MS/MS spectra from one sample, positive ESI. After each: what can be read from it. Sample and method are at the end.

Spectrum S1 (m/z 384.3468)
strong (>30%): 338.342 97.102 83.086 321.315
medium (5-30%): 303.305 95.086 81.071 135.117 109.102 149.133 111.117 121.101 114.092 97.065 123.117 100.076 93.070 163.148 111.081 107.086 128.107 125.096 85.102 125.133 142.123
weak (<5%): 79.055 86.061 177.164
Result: Ion C23H46NO3+, likely [M+H]+ of C23H45NO3; structure open. Confidence 0.98. RT 684 s.
Annotated peaks: 79.055 C6H7+ | 81.071 C6H9+ | 83.086 C6H11+ | 85.102 C6H13+ | 86.061 C4H8NO+ | 93.070 C7H9+ | 95.086 C7H11+ | 97.065 C6H9O+ | 97.102 C7H13+ | 100.076 C5H10NO+ | 107.086 C8H11+ | 109.102 C8H13+ | 111.081 C7H11O+ | 111.117 C8H15+ | 114.092 C6H12NO+ | 121.101 C9H13+ | 123.117 C9H15+ | 125.096 C8H13O+ | 125.133 C9H17+ | 128.107 C7H14NO+ | 135.117 C10H15+ | 142.123 C8H16NO+ | 149.133 C11H17+ | 163.148 C12H19+ | 177.164 C13H21+ | 303.305 C22H39+
Ranked candidates for C23H45NO3 [M+H]+: 23-amino-23-oxotricosanoic acid, NC(=O)CCCCCCCCCCCCCCCCCCCCCC(=O)O 14% | other 86%

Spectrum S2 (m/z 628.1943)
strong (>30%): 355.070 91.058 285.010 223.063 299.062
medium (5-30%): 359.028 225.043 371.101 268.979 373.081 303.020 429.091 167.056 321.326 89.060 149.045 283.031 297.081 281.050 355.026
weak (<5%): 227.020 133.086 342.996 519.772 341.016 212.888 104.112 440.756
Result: Likely siloxane background ion. Confidence 0.95. RT 686 s.

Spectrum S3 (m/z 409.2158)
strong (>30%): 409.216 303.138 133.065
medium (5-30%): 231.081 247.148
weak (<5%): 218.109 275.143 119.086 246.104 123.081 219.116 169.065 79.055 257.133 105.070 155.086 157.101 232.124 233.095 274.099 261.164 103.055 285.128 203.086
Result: Fragments with one fitting formula: 123.081 C8H11O+, 119.086 C9H11+. Formula candidates: C21H33N2O4S+ (100% of fragment height). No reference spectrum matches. RT 688 s.

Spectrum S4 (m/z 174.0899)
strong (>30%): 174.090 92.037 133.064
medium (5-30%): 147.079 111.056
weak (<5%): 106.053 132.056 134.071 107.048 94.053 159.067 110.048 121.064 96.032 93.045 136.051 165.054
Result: Neutral losses: HCN to 147.079. Fragments with one fitting formula: 134.071 C7H8N3+, 132.056 C7H6N3+. Formula: undetermined. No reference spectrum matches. RT 689 s.

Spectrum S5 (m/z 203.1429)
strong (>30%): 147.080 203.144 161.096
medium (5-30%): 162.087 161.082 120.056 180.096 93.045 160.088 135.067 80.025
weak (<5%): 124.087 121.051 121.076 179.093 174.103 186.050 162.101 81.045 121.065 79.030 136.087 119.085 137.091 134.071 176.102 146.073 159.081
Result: Ion formula probably C14H19O+. The call may need more than this one scan. Confidence 0.80. RT 699 s.
Annotated peaks: 147.080 C10H11O+ | 161.096 C11H13O+ | 203.144 precursor

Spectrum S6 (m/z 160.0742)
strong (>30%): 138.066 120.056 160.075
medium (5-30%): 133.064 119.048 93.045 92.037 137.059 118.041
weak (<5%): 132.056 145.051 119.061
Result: Neutral losses: HCN to 133.064. Fragments with one fitting formula: 120.056 C6H6N3+, 118.041 C6H4N3+, 93.045 C5H5N2+. Formula: undetermined. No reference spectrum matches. RT 706 s.

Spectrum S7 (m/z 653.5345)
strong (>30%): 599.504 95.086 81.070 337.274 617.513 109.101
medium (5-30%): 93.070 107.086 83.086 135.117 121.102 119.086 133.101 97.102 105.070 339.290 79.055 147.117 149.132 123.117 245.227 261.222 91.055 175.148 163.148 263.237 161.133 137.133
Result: Ion formula probably C39H73O7+. RT 707 s.
Annotated peaks: 79.055 C6H7+ | 81.070 C6H9+ | 83.086 C6H11+ | 91.055 C7H7+ | 93.070 C7H9+ | 95.086 C7H11+ | 97.102 C7H13+ | 105.070 C8H9+ | 107.086 C8H11+ | 109.101 C8H13+ | 119.086 C9H11+ | 121.102 C9H13+ | 123.117 C9H15+ | 133.101 C10H13+ | 135.117 C10H15+ | 137.133 C10H17+ | 147.117 C11H15+ | 149.132 C11H17+ | 161.133 C12H17+ | 163.148 C12H19+ | 175.148 C13H19+ | 245.227 C18H29+ | 261.222 C18H29O+ | 263.237 C18H31O+ | 339.290 C21H39O3+ | 599.504 C39H67O4+

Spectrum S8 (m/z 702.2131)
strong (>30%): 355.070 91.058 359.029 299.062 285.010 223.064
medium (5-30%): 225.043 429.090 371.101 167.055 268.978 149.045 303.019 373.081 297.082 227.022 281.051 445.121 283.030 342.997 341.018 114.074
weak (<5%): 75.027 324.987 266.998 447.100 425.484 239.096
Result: Likely siloxane background ion. Confidence 0.95. RT 709 s.

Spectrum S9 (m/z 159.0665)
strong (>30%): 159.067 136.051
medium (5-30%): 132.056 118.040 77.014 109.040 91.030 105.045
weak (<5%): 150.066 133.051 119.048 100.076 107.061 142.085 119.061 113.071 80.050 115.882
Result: Composition C8H7N4+; not identified further. Confidence 0.94. RT 714 s.
Annotated peaks: 77.014 C4HN2+ | 91.030 C5H3N2+ | 105.045 C6H5N2+ | 118.040 C6H4N3+ | 119.061 C7H7N2+ | 132.056 C7H6N3+ | 133.051 C6H5N4+ | 159.067 precursor

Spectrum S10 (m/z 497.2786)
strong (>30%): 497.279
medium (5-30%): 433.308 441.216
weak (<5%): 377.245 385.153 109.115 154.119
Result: Composition C28H43NaO4P+; not identified further. Another ion of the same compound would help confirm this. RT 720 s.

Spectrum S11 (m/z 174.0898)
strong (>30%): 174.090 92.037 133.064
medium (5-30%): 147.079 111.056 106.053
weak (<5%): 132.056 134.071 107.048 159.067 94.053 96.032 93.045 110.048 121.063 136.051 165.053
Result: Neutral losses: HCN to 147.079. Fragments with one fitting formula: 134.071 C7H8N3+, 132.056 C7H6N3+. Formula: undetermined. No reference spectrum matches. RT 721 s.

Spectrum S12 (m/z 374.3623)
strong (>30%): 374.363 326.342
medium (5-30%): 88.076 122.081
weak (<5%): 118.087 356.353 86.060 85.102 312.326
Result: [M+H]+ of C22H47NO3; a weak lead is N,N-bis(2-hydroxyethyl)octadecan-1-amine oxide, CCCCCCCCCCCCCCCCCC[N+]([O-])(CCO)CCO or something close to it. Class: Organonitrogen compounds. Confidence 0.65. RT 723 s.
Annotated peaks: 88.076 C4H10NO+ | 118.087 C5H12NO2+ | 122.081 C4H12NO3+ | 326.342 C21H44NO+ | 356.353 C22H46NO2+ | 374.363 precursor
Ranked candidates for C22H47NO3 [M+H]+: N,N-bis(2-hydroxyethyl)octadecan-1-amine oxide, CCCCCCCCCCCCCCCCCC[N+]([O-])(CCO)CCO 65% | other 35%

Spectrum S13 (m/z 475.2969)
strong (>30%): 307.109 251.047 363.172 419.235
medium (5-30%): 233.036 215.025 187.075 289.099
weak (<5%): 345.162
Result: Composition C28H44O4P+; not identified further. Class: Organic phosphoric acids and derivatives. Confidence 1.00. RT 723 s.
Annotated peaks: 233.036 C12H10O3P+ | 251.047 C12H12O4P+ | 289.099 C16H18O3P+ | 363.172 C20H28O4P+ | 419.235 C24H36O4P+

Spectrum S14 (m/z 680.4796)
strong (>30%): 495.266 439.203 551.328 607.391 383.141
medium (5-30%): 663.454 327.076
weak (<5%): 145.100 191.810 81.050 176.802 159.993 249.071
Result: Tentatively Tris(2,4-di-tert-butylphenyl)phosphate, CC(C)(C)c1ccc(OP(=O)(Oc2ccc(C(C)(C)C)cc2C(C)(C)C)Oc2ccc(C(C)(C)C)cc2C(C)(C)C)c(C(C)(C)C)c1 (C42H63O4P, [M+NH4]+). Class: Organic phosphoric acids and derivatives. Confidence 0.55. RT 735 s.
Annotated peaks: 383.141 C22H24O4P+ | 495.266 C30H40O4P+ | 551.328 C34H48O4P+ | 607.391 C38H56O4P+ | 663.454 C42H64O4P+
Ranked candidates for C42H63O4P [M+NH4]+: Tris(2,4-di-tert-butylphenyl)phosphate, CC(C)(C)c1ccc(OP(=O)(Oc2ccc(C(C)(C)C)cc2C(C)(C)C)Oc2ccc(C(C)(C)C)cc2C(C)(C)C)c(C(C)(C)C)c1 55% | other 45%

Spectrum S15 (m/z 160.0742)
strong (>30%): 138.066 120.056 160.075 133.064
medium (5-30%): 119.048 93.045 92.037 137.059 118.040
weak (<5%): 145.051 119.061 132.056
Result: Neutral losses: HCN to 133.064. Fragments with one fitting formula: 120.056 C6H6N3+, 118.040 C6H4N3+, 93.045 C5H5N2+. Formula: undetermined. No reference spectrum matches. RT 735 s.

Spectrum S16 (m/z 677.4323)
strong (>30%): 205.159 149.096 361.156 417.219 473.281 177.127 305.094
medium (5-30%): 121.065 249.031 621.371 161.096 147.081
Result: Ion C42H62O5P+, likely [M+H]+ of C42H61O5P; structure open. Confidence 0.81. RT 743 s.
Annotated peaks: 121.065 C8H9O+ | 147.081 C10H11O+ | 149.096 C10H13O+ | 161.096 C11H13O+ | 177.127 C12H17O+ | 205.159 C14H21O+ | 249.031 C12H10O4P+ | 417.219 C24H34O4P+ | 473.281 C28H42O4P+ | 621.371 C38H54O5P+
Ranked candidates for C42H61O5P [M+H]+: Cc1cc(CCCOP2(=O)Oc3c(cc(C(C)(C)C)cc3C(C)(C)C)-c3cc(C(C)(C)C)cc(C(C)(C)C)c3O2)cc(C(C)(C)C)c1O 18% | other 82%

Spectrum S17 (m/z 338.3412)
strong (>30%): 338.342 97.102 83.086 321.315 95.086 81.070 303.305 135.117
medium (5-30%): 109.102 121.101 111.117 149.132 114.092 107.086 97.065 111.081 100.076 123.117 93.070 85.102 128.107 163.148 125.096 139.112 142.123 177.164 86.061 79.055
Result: Ion C22H44NO+, likely [M+H]+ of C22H43NO; structure open. Class: Fatty Acyls. Confidence 0.98. RT 744 s.
Annotated peaks: 79.055 C6H7+ | 81.070 C6H9+ | 83.086 C6H11+ | 85.102 C6H13+ | 86.061 C4H8NO+ | 93.070 C7H9+ | 95.086 C7H11+ | 97.065 C6H9O+ | 97.102 C7H13+ | 100.076 C5H10NO+ | 107.086 C8H11+ | 109.102 C8H13+ | 111.081 C7H11O+ | 111.117 C8H15+ | 114.092 C6H12NO+ | 121.101 C9H13+ | 123.117 C9H15+ | 125.096 C8H13O+ | 128.107 C7H14NO+ | 135.117 C10H15+ | 139.112 C9H15O+ | 142.123 C8H16NO+ | 149.132 C11H17+ | 163.148 C12H19+ | 177.164 C13H21+ | 303.305 C22H39+ | 321.315 C22H41O+ | 338.342 precursor

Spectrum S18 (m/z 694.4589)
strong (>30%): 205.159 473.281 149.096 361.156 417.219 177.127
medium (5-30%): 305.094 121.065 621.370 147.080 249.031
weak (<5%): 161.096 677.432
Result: Ion formula probably C42H65NO5P+. Another ion of the same compound would help confirm this. Confidence 0.76. RT 745 s.
Annotated peaks: 121.065 C8H9O+ | 147.080 C10H11O+ | 149.096 C10H13O+ | 177.127 C12H17O+ | 205.159 C14H21O+ | 305.094 C16H18O4P+ | 361.156 C20H26O4P+ | 417.219 C24H34O4P+ | 473.281 C28H42O4P+ | 621.370 C38H54O5P+

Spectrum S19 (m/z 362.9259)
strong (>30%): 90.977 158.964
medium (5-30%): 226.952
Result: Likely inorganic or metal-containing ion. Confidence 0.80. RT 776 s.

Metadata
Source given for the study: environmental samples
MS platform: Q Exactive
Study design: Marine sediment was sampled with XAD resin used for in situ extraction of metabolites, and analysed by LC-MS/MS. Runs include sediment extracts, blanks, process controls and a QC.
Preparation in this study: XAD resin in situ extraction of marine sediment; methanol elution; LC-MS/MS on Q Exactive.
This injection: material: marine sediment; extract: XAD resin in situ extraction
Dataset: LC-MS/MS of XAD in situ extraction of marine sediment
Tags: XAD resine, Marine sediment, LC-MS/MS
